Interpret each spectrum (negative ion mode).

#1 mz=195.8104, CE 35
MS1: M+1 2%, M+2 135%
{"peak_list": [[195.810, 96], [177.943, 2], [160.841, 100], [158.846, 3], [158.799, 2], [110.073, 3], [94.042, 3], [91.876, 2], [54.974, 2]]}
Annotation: Likely inorganic or metal-containing ion. This scan alone may not settle the call. Estimated probability 0.78. Observed at 772 s.

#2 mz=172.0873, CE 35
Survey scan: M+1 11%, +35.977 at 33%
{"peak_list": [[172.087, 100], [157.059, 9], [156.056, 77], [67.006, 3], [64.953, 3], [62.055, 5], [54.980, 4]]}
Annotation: Tentative composition C10H10N3-. Observed at 792 s.

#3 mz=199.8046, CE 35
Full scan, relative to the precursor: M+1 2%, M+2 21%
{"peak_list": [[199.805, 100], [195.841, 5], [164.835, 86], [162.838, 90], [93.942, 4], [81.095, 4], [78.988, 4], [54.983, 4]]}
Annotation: Likely inorganic or metal-containing ion. Estimated probability 0.65. Observed at 794 s.

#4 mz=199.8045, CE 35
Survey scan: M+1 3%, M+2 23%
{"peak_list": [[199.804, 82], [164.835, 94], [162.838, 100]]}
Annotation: Likely inorganic or metal-containing ion. This scan alone may not settle the call. Estimated probability 0.78. Observed at 828 s.

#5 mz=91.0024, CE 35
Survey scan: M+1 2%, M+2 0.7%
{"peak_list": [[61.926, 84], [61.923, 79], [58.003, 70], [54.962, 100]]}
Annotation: Likely inorganic or metal-containing ion. Estimated probability 0.65. Observed at 852 s.

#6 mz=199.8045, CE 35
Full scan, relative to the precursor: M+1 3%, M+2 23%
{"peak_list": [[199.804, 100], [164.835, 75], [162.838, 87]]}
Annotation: Likely inorganic or metal-containing ion. This scan alone may not settle the call. Estimated probability 0.77. Observed at 869 s.

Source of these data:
MS platform: Thermo Q Exactive Orbitrap
Sample metadata: run type: pooled QC; material: Eye tissue; chromatography: HILIC; Thermo Accucore Amide HILIC (150 x 2.1mm, 2.6um)
Study: Metabolomic analysis of Axon Regeneration in Xenopus laevis Retina
